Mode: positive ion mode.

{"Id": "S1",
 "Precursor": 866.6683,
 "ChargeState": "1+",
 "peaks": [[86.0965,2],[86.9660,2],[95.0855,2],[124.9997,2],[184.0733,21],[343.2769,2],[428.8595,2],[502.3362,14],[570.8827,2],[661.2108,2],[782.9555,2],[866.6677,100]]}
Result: By mass alone: 95.0855 C7H11+, 86.0965 C5H12N+. Elutes at 4.8 min.

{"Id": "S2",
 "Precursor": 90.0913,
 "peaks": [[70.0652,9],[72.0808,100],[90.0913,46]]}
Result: Losses from the precursor: H2O to 72.0808. [M+H]+ of C4H11NO; a weak lead is Dimethylethanolamine, CN(C)CCO or something close to it. Confidence 0.52. Elutes at 4.9 min.
Possible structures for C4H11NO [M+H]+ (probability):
  0.47 Dimethylethanolamine, CN(C)CCO
  0.53 none of these

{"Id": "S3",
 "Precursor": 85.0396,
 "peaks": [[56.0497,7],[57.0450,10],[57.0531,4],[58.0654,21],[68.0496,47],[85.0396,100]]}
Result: Losses from the precursor: CO to 57.0450. C3H5N2O+; most likely C3H4N2O as [M+H]+. No structure assigned. Elutes at 4.9 min.

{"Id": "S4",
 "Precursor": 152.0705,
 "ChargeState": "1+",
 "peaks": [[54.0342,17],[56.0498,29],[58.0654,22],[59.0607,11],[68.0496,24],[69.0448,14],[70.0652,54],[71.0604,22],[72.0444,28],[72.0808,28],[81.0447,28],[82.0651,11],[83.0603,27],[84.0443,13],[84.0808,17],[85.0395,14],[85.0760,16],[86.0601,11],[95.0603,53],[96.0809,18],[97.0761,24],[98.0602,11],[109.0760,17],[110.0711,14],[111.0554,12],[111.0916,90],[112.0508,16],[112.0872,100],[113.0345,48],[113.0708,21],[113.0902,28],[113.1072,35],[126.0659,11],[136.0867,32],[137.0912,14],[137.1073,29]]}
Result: By mass alone: 95.0603 C5H7N2+, 72.0808 C4H10N+, 72.0444 C3H6NO+, 70.0652 C4H8N+, 56.0498 C3H6N+. Possible markers: 70.0652 (proline immonium). Elutes at 5.0 min.

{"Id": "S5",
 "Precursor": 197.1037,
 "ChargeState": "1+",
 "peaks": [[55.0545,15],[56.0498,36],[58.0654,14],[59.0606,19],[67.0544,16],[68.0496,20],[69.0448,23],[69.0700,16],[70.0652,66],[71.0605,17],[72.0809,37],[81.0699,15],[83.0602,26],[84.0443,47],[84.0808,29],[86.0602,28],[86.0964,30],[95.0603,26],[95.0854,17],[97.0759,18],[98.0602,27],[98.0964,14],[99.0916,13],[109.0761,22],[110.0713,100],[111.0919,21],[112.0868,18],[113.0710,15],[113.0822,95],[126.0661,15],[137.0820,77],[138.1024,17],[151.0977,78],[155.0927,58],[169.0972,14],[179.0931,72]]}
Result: Losses from the precursor: H2O to 179.0931, C2H2O to 155.0927, CH2O2 to 151.0977, C2H4O2 to 137.0820. Ion formula probably C8H13N4O2+. Confidence 0.77. Elutes at 5.2 min.

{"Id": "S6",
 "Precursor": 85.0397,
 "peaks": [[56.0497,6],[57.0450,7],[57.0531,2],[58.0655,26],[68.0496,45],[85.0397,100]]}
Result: Losses from the precursor: CO to 57.0450. C3H5N2O+; most likely C3H4N2O as [M+H]+. No structure assigned. Elutes at 5.3 min.

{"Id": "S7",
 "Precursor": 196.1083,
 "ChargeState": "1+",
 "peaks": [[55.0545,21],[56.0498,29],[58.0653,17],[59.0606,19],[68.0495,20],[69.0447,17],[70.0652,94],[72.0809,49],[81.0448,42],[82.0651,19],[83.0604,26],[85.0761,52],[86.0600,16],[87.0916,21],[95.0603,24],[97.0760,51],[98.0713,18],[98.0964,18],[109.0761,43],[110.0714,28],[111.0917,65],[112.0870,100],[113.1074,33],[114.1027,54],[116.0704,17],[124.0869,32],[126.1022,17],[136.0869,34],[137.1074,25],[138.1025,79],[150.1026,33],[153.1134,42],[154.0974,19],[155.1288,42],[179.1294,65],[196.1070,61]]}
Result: Losses from the precursor: C2H2O to 154.0974, CH2O2 to 150.1026, C2H4O2 to 136.0869. Fragment formulas: 138.1025 C7H12N3+, 112.0870 C5H10N3+, 70.0652 C4H8N+. [M+H]+ of C9H13N3O2; best candidate, uncertain: 1-(1H-imidazol-5-ylmethyl)pyrrolidine-2-carboxylic acid, O=C(O)C1CCCN1Cc1cnc[nH]1. Confidence 0.58. Elutes at 5.3 min.
Possible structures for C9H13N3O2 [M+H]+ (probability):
  0.58 1-(1H-imidazol-5-ylmethyl)pyrrolidine-2-carboxylic acid, O=C(O)C1CCCN1Cc1cnc[nH]1
  0.05 3-(1H-imidazol-5-yl)-2-(prop-2-enylamino)propanoic acid, C=CCNC(Cc1cnc[nH]1)C(=O)O
  0.37 none of these

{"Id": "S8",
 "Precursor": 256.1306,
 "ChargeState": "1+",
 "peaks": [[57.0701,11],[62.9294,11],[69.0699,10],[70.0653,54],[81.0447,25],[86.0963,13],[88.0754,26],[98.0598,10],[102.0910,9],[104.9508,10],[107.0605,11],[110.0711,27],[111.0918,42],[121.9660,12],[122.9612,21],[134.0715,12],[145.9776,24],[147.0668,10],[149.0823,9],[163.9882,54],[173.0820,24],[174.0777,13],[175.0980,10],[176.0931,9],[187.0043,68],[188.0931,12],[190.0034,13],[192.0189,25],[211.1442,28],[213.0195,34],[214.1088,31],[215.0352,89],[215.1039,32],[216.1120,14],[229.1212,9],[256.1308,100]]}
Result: Ion formula probably C12H14N7+. This ion alone may not settle the call. Elutes at 5.4 min.

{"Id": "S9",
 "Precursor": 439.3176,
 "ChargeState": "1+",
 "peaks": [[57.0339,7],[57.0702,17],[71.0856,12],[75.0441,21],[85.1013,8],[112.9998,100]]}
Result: Peaks explained: 112.9998 CH6O4P+, 75.0441 C3H7O2+, 57.0702 C4H9+. [M+H]+ of C22H47O6P; a weak lead is mLPA(O-18:0), CCCCCCCCCCCCCCCCCCOCC(O)COP(=O)(O)OC or something close to it. Confidence 0.70. Elutes at 5.6 min.
Possible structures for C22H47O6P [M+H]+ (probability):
  0.70 mLPA(O-18:0), CCCCCCCCCCCCCCCCCCOCC(O)COP(=O)(O)OC
  0.30 none of these

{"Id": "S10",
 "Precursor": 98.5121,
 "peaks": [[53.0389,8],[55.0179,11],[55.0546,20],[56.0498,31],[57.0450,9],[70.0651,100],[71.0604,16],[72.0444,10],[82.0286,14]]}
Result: Unassigned. Elutes at 5.8 min.

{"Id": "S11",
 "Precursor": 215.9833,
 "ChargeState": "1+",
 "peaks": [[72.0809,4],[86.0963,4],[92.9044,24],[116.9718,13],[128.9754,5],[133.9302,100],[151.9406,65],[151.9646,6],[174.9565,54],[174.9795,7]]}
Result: Reads as inorganic or metal-containing ion. Confidence 0.80. Elutes at 5.8 min.

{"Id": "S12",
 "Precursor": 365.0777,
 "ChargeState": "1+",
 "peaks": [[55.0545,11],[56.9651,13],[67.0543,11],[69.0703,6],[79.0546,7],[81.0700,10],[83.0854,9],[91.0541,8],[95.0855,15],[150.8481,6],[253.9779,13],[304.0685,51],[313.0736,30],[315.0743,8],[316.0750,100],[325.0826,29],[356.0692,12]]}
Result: By mass alone: 95.0855 C7H11+, 83.0854 C6H11+, 81.0700 C6H9+, 67.0543 C5H7+, 55.0545 C4H7+. Elutes at 5.9 min.

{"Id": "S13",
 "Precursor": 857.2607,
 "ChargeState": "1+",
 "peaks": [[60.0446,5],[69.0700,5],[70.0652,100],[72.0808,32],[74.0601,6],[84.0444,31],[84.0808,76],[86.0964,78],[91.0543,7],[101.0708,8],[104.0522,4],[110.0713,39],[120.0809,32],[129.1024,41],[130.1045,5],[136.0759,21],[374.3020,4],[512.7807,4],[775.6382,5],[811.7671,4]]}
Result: By mass alone: 129.1024 C6H13N2O+, 110.0713 C5H8N3+, 86.0964 C5H12N+, 84.0808 C5H10N+, 70.0652 C4H8N+. Possible markers: 110.0713 (histidine immonium), 86.0964 (leucine or isoleucine immonium), 84.0808 (lysine or pipecolate immonium). Elutes at 6.0 min.

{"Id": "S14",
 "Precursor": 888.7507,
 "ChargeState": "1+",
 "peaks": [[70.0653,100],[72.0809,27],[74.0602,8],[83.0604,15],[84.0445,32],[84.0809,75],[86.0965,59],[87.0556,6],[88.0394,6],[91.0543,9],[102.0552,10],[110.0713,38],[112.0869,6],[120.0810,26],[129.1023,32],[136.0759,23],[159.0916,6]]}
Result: By mass alone: 129.1023 C6H13N2O+, 110.0713 C5H8N3+, 86.0965 C5H12N+, 84.0809 C5H10N+, 70.0653 C4H8N+. Possible markers: 110.0713 (histidine immonium), 86.0965 (leucine or isoleucine immonium), 84.0809 (lysine or pipecolate immonium). Elutes at 6.1 min.

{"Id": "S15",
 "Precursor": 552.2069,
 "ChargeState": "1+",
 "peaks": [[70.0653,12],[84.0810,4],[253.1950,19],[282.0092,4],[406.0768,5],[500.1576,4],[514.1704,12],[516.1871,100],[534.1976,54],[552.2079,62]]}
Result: Losses from the precursor: H2O to 534.1976, 2 H2O to 516.1871. By mass alone: 70.0653 C4H8N+. Elutes at 6.2 min.

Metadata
Organism: Mus musculus
MS platform: Q Exactive
Sample metadata: method: C8 reverse phase, positive mode, Q Exactive ddMS2; health: Chagas disease; time: 12 days post infection; material: small intestine tissue; distance from anus: 10 cm; setting: ileum; treatment: Trypanosoma cruzi infection
Project: Mice GIMap Small-Intestine Positive
